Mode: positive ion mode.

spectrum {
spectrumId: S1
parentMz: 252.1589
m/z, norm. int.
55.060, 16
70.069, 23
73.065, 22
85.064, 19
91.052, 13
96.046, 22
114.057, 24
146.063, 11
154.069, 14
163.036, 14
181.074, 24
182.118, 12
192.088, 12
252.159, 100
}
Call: Likely formula C14H21NO3 ([M+H]+, ion C14H22NO3+). It comes off at 7.0 min.

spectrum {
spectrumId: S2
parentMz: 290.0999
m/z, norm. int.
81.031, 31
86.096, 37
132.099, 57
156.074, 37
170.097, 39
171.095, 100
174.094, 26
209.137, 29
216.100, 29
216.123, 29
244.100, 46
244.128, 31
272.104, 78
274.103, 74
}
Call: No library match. Formula: undetermined. Precursor loses C2H2O3 to 216.100. Low-mass fragments fit 86.096 C5H12N+. It comes off at 7.0 min.

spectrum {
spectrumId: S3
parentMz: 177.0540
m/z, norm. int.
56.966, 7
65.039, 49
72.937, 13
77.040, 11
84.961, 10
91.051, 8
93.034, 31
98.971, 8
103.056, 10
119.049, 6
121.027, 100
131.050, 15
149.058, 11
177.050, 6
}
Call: Tentative composition C10H9O3+. Much of the strong signal is not assigned to this ion. It comes off at 7.1 min.

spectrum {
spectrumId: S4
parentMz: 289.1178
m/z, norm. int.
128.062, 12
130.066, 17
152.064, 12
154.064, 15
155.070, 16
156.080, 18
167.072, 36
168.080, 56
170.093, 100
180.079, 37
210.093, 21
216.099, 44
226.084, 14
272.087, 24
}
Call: [M+H]+ of C15H16N2O4; a weak lead is O=C(O)CCC1NC(C(=O)O)Cc2c1[nH]c1ccccc21 or something close to it. Estimated probability 0.51. It comes off at 7.1 min.
Candidates for C15H16N2O4 [M+H]+, with the chance of each: O=C(O)CCC1NC(C(=O)O)Cc2c1[nH]c1ccccc21, p=0.37 | O=C(O)CCC1(C(=O)O)NCCc2c1[nH]c1ccccc21, p=0.07 | other, p=0.56
Annotated peaks: 210.093 = C14H12NO+ loss of CH5NO3 | 180.079 = C10H12O3+• | 168.080 = C12H10N+ loss of C3H7NO4 | 167.072 = C12H9N+• | 156.080 = C11H10N+ loss of C4H7NO4 | 155.070 = C8H11O3+ loss of C7H6N2O | 130.066 = C9H8N+ loss of C6H9NO4 | 128.062 = C10H8+•

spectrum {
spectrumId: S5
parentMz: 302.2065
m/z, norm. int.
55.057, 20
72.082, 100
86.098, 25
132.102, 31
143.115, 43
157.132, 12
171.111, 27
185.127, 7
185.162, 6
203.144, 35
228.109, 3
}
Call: Tentative composition C14H28N3O4+. This spectrum alone may not be enough to confirm it. It comes off at 7.1 min.

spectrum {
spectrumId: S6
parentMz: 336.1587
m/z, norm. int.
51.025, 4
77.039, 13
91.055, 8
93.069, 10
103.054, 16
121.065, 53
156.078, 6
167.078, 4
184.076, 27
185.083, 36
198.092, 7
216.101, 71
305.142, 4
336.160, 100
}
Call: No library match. Tentative formulas, best first: C13H26N3O5S+ (score 0.13, explains 93%). Low-mass fragments fit 103.054 C8H7+, 93.069 C7H9+, 91.055 C7H7+, 77.039 C6H5+. It comes off at 7.1 min.

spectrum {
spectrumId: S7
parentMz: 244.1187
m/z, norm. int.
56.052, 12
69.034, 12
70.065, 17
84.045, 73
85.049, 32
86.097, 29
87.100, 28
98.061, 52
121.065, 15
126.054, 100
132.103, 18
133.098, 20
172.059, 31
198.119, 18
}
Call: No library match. Tentative formulas, best first: C11H18NO5+ (score 0.22, explains 60%). Precursor loses C6H10O4 to 98.061. Low-mass fragments fit 132.103 C6H14NO2+, 121.065 C8H9O+, 98.061 C5H8NO+, 86.097 C5H12N+, 84.045 C4H6NO+, 70.065 C4H8N+, 69.034 C4H5O+. It comes off at 7.1 min.

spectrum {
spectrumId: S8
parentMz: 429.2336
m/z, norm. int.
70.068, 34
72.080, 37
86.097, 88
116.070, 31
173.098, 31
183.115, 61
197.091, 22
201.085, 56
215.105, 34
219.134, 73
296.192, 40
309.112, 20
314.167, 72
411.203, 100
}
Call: Tentative composition C19H33N4O7+. Estimated probability 0.55. It comes off at 7.1 min.
Annotated peaks: 411.203 = C19H29N3O7+• | 219.134 = C9H19N2O4+ | 215.105 = C12H13N3O+• | 116.070 = C5H10NO2+ | 86.097 = C5H12N+ | 72.080 = C4H10N+

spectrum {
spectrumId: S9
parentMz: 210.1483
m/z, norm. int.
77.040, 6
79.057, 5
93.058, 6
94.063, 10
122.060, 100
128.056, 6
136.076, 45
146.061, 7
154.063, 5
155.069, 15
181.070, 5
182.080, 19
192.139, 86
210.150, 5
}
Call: Tentative composition C12H20NO2+. Estimated probability 0.62. It comes off at 7.1 min.
Annotated peaks: 210.150 = C12H20NO2+ (precursor) | 192.139 = C12H18NO+ loss of H2O | 136.076 = C8H10NO+ loss of C4H10O | 122.060 = C7H8NO+ loss of C5H12O

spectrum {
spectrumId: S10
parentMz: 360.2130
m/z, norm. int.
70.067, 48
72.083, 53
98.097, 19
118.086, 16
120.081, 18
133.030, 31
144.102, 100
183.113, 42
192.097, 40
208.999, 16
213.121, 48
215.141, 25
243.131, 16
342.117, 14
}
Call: Tentative composition C16H30N3O6+. This spectrum alone may not be enough to confirm it. It comes off at 7.1 min.

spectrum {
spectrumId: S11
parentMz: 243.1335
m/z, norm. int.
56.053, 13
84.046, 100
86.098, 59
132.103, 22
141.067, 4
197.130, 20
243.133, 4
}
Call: Tentative composition C11H19N2O4+. This spectrum alone may not be enough to confirm it. Much of the strong signal is not assigned to this ion. It comes off at 7.1 min.

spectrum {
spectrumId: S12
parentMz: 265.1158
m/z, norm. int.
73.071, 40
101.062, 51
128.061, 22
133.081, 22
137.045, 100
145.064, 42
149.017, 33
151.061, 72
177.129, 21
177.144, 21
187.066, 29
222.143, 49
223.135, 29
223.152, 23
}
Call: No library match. Formula: undetermined. It comes off at 7.1 min.

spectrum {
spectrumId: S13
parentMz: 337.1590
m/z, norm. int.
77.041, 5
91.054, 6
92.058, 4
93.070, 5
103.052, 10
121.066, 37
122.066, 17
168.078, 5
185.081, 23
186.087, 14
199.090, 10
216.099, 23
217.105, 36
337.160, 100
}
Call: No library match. Formula: undetermined. Low-mass fragments fit 121.066 C8H9O+, 93.070 C7H9+, 91.054 C7H7+. It comes off at 7.1 min.

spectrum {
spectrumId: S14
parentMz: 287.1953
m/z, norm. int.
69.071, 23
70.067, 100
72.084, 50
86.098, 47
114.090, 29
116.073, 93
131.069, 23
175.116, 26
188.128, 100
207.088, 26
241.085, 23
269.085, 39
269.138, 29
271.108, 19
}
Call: Likely formula C14H26N2O4 ([M+H]+, ion C14H27N2O4+). Much of the strong signal is not assigned to this ion. It comes off at 7.2 min.

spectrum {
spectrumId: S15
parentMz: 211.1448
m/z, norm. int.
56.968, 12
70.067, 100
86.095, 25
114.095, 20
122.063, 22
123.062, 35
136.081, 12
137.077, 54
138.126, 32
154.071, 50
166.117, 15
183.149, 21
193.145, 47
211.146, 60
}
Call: Ion formula C11H19N2O2+; adduct and structure open. Much of the strong signal is not assigned to this ion. It comes off at 7.2 min.

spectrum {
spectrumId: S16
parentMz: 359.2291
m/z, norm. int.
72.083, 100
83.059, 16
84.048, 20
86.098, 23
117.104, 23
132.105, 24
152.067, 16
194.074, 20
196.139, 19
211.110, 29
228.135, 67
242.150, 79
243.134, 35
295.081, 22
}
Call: Tentative composition C16H31N4O5+. This spectrum alone may not be enough to confirm it. It comes off at 7.2 min.

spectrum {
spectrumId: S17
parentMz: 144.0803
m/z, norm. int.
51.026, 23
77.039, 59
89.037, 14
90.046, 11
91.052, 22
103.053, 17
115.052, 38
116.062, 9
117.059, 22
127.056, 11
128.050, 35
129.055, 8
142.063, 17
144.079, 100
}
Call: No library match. Formula: undetermined. Low-mass fragments fit 128.050 C9H6N+, 77.039 C6H5+. It comes off at 7.2 min.

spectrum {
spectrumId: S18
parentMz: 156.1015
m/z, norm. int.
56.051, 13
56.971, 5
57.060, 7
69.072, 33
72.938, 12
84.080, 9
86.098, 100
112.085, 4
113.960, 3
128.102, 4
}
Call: Ion formula C8H14NO2+; adduct and structure open. This ion alone may not settle the call. It comes off at 7.2 min.

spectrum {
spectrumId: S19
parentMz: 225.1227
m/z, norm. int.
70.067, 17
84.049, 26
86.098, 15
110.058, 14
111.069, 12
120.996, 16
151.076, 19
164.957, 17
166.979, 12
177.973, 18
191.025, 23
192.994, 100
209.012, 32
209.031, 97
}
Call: Ion formula C11H17N2O3+; adduct and structure open. This ion alone may not settle the call. Much of the strong signal is not assigned to this ion. It comes off at 7.2 min.

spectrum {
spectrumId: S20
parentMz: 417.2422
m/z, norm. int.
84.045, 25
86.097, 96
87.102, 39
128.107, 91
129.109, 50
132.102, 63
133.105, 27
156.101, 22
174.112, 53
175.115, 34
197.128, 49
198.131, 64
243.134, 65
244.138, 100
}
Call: Tentative composition C19H34N3O7+. The selected precursor is its M+1 isotope peak. Estimated probability 0.77. It comes off at 7.2 min.

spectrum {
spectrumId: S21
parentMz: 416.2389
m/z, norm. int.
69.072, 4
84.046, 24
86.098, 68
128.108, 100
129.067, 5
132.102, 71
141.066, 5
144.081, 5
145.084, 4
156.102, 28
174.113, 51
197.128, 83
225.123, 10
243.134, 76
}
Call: Likely formula C19H33N3O7 ([M+H]+, ion C19H34N3O7+). Estimated probability 0.81. It comes off at 7.2 min.
Annotated peaks: 243.134 = C11H19N2O4+ loss of C8H15NO3 | 225.123 = C11H17N2O3+ loss of C8H17NO4 | 197.128 = C10H17N2O2+ | 174.113 = C8H16NO3+ | 156.102 = C8H14NO2+ | 144.081 = C10H10N+ | 141.066 = C6H9N2O2+ | 132.102 = C6H14NO2+ | 129.067 = C5H9N2O2+ | 128.108 = C7H14NO+

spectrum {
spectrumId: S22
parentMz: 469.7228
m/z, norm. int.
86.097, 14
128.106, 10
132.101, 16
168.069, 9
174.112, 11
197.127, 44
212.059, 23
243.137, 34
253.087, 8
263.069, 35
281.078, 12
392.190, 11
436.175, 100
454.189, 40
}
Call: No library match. Formula: undetermined. Low-mass fragments fit 86.097 C5H12N+. It comes off at 7.2 min.

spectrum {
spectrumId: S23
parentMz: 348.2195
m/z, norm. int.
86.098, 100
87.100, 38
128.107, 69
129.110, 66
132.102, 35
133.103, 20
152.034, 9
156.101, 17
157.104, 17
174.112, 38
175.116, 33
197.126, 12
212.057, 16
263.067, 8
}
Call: Tentative composition C16H31N2O6+. The selected precursor is its M+1 isotope peak. It comes off at 7.2 min.

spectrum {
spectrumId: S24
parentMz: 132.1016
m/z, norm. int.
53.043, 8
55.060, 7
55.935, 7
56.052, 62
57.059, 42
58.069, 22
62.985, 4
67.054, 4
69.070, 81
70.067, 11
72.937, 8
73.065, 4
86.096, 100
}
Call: Tentative composition C6H14NO2+. This spectrum alone may not be enough to confirm it. Estimated probability 0.59. It comes off at 7.2 min.
Candidates for C6H13NO2 [M+H]+, with the chance of each: Isoleucine, CCC(C)C(N)C(=O)O, p=0.41 | other, p=0.59
Annotated peaks: 86.096 = C5H12N+ loss of CH2O2 | 73.065 = C4H9O+ loss of C2H5NO | 69.070 = C5H9+ loss of CH5NO2 | 67.054 = C5H7+ loss of CH7NO2

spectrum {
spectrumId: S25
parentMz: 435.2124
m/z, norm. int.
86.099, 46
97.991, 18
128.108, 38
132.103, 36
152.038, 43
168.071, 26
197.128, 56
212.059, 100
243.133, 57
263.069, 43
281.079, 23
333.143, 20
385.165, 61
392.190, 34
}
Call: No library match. Formula: undetermined. Low-mass fragments fit 132.103 C6H14NO2+, 128.108 C7H14NO+. It comes off at 7.2 min.

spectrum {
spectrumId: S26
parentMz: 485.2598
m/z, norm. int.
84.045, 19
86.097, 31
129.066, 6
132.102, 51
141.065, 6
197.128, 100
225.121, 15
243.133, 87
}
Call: Tentative composition C22H37N4O8+. Estimated probability 0.90. It comes off at 7.2 min.
Annotated peaks: 243.133 = C11H19N2O4+ | 197.128 = C10H17N2O2+ | 141.065 = C6H9N2O2+ | 132.102 = C6H14NO2+ | 129.066 = C5H9N2O2+ | 86.097 = C5H12N+ | 84.045 = C4H6NO+

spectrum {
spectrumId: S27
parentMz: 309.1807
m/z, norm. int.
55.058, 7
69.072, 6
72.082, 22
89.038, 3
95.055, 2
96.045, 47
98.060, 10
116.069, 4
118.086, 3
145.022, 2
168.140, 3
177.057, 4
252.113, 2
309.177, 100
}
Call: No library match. Formula: undetermined. Low-mass fragments fit 118.086 C5H12NO2+, 96.045 C5H6NO+. It comes off at 7.3 min.

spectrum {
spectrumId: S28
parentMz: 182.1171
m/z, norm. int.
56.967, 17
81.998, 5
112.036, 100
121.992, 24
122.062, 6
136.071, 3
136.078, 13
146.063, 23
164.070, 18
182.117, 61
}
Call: Tentative composition C10H16NO2+. This scan alone may not settle the call. Much of the strong signal is not assigned to this ion. It comes off at 7.3 min.

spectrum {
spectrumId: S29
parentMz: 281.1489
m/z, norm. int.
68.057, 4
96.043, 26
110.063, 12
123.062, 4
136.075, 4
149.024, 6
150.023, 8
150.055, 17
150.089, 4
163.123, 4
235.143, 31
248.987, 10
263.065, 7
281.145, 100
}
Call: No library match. Formula: undetermined. Precursor loses CH2O2 to 235.143. It comes off at 7.3 min.

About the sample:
Source given for the study: vinegar
Acquired on: Agilent 5977B,  TripleTOF5600
Material: commercial vinegar
Study: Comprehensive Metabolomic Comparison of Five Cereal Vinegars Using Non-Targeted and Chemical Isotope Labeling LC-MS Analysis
Keywords: GC-MS, LC-MS
